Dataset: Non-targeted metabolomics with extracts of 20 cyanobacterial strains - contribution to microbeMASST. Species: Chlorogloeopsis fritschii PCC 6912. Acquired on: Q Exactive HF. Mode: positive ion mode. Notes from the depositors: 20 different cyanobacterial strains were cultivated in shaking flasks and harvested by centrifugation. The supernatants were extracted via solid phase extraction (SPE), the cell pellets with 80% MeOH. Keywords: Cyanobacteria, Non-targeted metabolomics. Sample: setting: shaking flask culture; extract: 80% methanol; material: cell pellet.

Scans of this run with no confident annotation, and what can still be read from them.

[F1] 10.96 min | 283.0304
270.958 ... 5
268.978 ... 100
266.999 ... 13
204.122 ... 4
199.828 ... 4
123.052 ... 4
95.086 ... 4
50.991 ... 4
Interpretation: Likely inorganic or metal-containing ion. (p = 0.80)

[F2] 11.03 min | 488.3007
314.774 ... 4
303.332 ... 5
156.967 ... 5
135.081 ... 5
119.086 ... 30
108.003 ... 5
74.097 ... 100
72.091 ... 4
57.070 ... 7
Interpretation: Formula candidates: C28H42NO6+ 0.80. Assuming C28H42NO6+: fragment formulas: 135.081 C9H11O+, 119.086 C9H11+, 74.097 C4H12N+, 57.070 C4H9+. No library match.

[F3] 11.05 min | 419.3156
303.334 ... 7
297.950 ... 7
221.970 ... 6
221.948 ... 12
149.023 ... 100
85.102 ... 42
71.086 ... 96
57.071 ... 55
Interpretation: Low-mass fragments fit 85.102 C6H13+, 71.086 C5H11+. No formula scored well. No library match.

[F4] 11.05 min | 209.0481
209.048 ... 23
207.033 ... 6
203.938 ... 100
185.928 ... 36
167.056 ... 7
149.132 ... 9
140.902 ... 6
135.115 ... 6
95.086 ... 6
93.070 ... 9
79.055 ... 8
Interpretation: Likely inorganic or metal-containing ion. (p = 0.80)

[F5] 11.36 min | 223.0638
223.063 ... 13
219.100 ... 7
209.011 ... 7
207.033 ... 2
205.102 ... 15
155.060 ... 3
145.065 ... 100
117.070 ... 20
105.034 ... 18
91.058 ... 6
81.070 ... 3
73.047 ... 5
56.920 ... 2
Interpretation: Low-mass fragments fit 145.065 C10H9O+, 117.070 C9H9+. No formula scored well. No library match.

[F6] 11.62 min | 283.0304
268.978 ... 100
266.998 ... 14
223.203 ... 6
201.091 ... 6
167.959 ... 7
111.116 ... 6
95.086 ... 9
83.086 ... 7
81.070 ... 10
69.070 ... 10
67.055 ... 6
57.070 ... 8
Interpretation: Likely inorganic or metal-containing ion. A better scan would help confirm this. (p = 0.78)

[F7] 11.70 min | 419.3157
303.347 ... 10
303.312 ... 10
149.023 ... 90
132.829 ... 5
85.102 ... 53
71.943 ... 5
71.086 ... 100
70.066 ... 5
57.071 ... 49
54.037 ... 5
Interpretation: Formula candidates: C26H43O4+ 0.84. Top candidate: [M+H]+ of C26H42O4. Assuming C26H43O4+: peaks explained: 149.023 C8H5O3+, 85.102 C6H13+, 71.086 C5H11+, 57.071 C4H9+. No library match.

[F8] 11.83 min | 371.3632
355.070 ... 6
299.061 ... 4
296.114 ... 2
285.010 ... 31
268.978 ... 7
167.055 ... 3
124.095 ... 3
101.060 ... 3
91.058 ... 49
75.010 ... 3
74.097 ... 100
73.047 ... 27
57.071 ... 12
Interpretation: Best ion formula, uncertain: C22H47N2O2+. (p = 0.78).
Fragment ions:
57.071 = C4H9+
74.097 = C4H12N+

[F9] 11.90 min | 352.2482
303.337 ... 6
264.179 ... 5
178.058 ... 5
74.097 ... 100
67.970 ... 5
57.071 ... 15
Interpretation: Best ion formula, uncertain: C20H34NO4+. (p = 0.89).
Fragment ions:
57.071 = C4H9+
74.097 = C4H12N+

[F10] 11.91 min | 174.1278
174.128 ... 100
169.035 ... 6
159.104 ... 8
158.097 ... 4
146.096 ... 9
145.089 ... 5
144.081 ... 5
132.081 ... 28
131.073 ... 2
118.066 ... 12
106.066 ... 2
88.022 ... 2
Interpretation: Likely 2,2,4-Trimethyl-1,2-dihydroquinoline, CC1=CC(C)(C)Nc2ccccc21 (C12H15N, [M+H]+). (p = 0.86).
Ranked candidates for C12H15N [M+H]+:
2,2,4-Trimethyl-1,2-dihydroquinoline, CC1=CC(C)(C)Nc2ccccc21, p=86%
not listed, p=14%
Fragment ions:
106.066 = C7H8N+ (C5H8 lost)
118.066 = C8H8N+ (C4H8 lost)
132.081 = C9H10N+ (C3H6 lost)
144.081 = C10H10N+ (C2H6 lost)
145.089 = C10H11N+•
146.096 = C10H12N+ (C2H4 lost)
158.097 = C11H12N+ (CH4 lost)
159.104 = C11H13N+•
174.128 = precursor

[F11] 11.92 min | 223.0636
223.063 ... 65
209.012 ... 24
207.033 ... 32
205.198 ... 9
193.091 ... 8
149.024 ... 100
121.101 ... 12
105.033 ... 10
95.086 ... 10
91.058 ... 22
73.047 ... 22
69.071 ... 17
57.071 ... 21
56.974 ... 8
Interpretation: Low-mass fragments fit 105.033 C7H5O+, 95.086 C7H11+, 69.071 C5H9+, 57.071 C4H9+. No formula scored well. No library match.

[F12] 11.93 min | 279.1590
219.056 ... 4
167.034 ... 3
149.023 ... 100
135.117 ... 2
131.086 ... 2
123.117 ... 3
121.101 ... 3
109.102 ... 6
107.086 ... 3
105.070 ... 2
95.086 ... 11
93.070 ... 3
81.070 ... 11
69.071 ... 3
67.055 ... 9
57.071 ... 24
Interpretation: Tentatively Dibutyl phthalate, CCCCOC(=O)c1ccccc1C(=O)OCCCC or a related isomer (C16H22O4, [M+H]+). (p = 0.66).
Ranked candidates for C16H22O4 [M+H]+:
Dibutyl phthalate, CCCCOC(=O)c1ccccc1C(=O)OCCCC, p=66%
Diisobutyl phthalate, CC(C)COC(=O)c1ccccc1C(=O)OCC(C)C, p=6%
not listed, p=28%
Fragment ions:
57.071 = C4H9+
67.055 = C5H7+
81.070 = C6H9+
95.086 = C7H11+
109.102 = C8H13+
149.023 = C8H5O3+

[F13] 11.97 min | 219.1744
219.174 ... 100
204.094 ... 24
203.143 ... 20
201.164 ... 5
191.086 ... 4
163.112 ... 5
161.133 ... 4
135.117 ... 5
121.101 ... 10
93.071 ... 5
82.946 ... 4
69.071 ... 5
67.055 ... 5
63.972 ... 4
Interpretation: Composition C15H23O+; not identified further. (p = 0.99).
Ranked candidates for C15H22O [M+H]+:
Turmerone, CC(C)=CC(=O)CC(C)C1=CCC(C)=CC1, p=22%
5,5,9-trimethyl-1-methylidenespiro[5.5]undec-8-en-10-one, C=C1CCCC(C)(C)C12CC=C(C)C(=O)C2, p=13%
2-methyl-6-(4-methylcyclohexa-2,4-dien-1-yl)hept-2-en-4-one, CC(C)=CC(=O)CC(C)C1C=CC(C)=CC1, p=9%
alpha-Atlantone, CC(C)=CC(=O)C=C(C)C1CC=C(C)CC1, p=5%
not listed, p=51%
Fragment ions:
67.055 = C5H7+
69.071 = C5H9+
93.071 = C7H9+
121.101 = C9H13+ (C6H10O lost)
135.117 = C10H15+ (C5H8O lost)
161.133 = C12H17+ (C3H6O lost)
163.112 = C11H15O+ (C4H8 lost)
201.164 = C15H21+ (H2O lost)
203.143 = C14H19O+ (CH4 lost)
219.174 = precursor

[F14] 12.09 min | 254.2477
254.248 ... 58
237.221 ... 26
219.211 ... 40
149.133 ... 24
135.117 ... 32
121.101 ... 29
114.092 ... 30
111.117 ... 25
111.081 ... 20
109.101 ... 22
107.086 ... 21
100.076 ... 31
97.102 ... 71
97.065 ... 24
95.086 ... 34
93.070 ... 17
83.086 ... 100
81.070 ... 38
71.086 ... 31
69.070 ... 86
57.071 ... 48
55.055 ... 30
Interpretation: Likely formula C16H31NO ([M+H]+, ion C16H32NO+). (p = 0.75).
Fragment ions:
55.055 = C4H7+
57.071 = C4H9+
69.070 = C5H9+
71.086 = C5H11+
81.070 = C6H9+
83.086 = C6H11+
93.070 = C7H9+
95.086 = C7H11+
97.065 = C6H9O+
97.102 = C7H13+
100.076 = C5H10NO+
107.086 = C8H11+
109.101 = C8H13+
111.081 = C7H11O+
111.117 = C8H15+
114.092 = C6H12NO+
121.101 = C9H13+
135.117 = C10H15+
219.211 = C16H27+ (H2O + NH3 lost)
237.221 = C16H29O+ (NH3 lost)
254.248 = precursor

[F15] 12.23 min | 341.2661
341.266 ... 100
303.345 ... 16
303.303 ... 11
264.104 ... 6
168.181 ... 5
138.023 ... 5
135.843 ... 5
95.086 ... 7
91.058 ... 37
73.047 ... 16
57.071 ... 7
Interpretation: Composition C18H38NaO4+; not identified further. This ion alone may not settle the call.

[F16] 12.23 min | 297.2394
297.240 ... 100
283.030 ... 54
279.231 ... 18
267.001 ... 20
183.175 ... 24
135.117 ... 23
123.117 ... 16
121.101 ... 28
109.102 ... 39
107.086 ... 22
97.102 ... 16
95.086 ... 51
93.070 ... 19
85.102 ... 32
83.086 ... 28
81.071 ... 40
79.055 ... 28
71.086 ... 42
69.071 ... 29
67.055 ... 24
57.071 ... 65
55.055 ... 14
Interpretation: Low-mass fragments fit 97.102 C7H13+, 95.086 C7H11+, 93.070 C7H9+, 85.102 C6H13+, 83.086 C6H11+, 81.071 C6H9+, 79.055 C6H7+, 71.086 C5H11+, 67.055 C5H7+. No formula scored well. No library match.

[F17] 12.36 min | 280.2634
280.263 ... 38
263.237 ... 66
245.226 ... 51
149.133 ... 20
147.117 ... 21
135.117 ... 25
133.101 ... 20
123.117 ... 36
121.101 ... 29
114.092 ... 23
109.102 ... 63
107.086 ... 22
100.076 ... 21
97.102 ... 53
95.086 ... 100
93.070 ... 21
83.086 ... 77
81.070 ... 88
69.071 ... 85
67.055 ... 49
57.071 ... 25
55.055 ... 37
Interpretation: A weak lead: FA 18:2 amide, C18H33NO, [M+H]+. (p = 0.66).
Fragment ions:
55.055 = C4H7+
57.071 = C4H9+
67.055 = C5H7+
69.071 = C5H9+
81.070 = C6H9+
83.086 = C6H11+
93.070 = C7H9+
95.086 = C7H11+
97.102 = C7H13+
100.076 = C5H10NO+
107.086 = C8H11+
109.102 = C8H13+
114.092 = C6H12NO+
121.101 = C9H13+
123.117 = C9H15+
133.101 = C10H13+
135.117 = C10H15+
147.117 = C11H15+
149.133 = C11H17+
245.226 = C18H29+ (H2O + NH3 lost)
263.237 = C18H31O+ (NH3 lost)
280.263 = precursor

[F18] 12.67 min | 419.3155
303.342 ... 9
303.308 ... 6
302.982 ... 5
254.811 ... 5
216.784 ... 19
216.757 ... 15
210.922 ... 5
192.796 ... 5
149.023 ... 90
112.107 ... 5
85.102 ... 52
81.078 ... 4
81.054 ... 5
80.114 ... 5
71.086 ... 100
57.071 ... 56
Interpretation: Low-mass fragments fit 85.102 C6H13+, 71.086 C5H11+. No formula scored well. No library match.

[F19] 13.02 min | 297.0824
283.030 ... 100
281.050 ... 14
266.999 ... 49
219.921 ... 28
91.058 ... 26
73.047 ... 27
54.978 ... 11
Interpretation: Reads as iron adduct ion (FeC10H25O4S+). (p = 0.68)

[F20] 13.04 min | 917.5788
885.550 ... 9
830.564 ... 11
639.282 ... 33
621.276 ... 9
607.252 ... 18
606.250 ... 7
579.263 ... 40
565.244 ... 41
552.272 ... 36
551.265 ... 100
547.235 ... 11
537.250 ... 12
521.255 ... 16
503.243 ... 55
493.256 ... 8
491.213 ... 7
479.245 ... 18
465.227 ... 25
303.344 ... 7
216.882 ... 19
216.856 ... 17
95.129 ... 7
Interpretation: Best ion formula, uncertain: C56H77N4O7+. (p = 0.54).
Ranked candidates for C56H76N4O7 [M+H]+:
C=Cc1c(C)c2cc3nc(c4c5nc(cc6[nH]c(cc1[nH]2)c(C)c6CC)C(C)=C5C(=O)OC4(OC)C(=O)OC)C(CCC(=O)OCC=C(C)CCCC(C)CCCC(C)CCCC(C)C)C3C, p=27%
C=Cc1c2[nH]c(c1C)C=C1N=C(C(=C(O)C(=O)OC)C3=NC(=CC4=NC(=C2)C(C)=C4CC)C(C)=C3C(=O)OC)C(CCC(=O)OCC=C(C)CCCC(C)CCCC(C)CCCC(C)C)C1C, p=4%
not listed, p=69%
Fragment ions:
465.227 = C26H31N3O5+•
491.213 = C35H27N2O+
537.250 = C32H33N4O4+
547.235 = C33H31N4O4+
551.265 = C30H37N3O7+•
552.272 = C30H38N3O7+
565.244 = C33H33N4O5+
579.263 = C34H35N4O5+
606.250 = C37H36NO7+
639.282 = C36H39N4O7+
830.564 = C54H74N2O5+•

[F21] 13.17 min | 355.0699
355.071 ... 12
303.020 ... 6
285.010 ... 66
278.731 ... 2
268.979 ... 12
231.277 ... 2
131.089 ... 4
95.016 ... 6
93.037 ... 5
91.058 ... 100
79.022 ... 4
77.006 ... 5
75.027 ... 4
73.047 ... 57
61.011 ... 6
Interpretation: Likely siloxane background ion. (p = 0.95)

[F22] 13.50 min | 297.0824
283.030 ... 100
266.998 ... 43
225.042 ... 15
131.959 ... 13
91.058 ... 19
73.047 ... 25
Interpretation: Reads as iron adduct ion (FeC10H25O4S+). (p = 0.68)
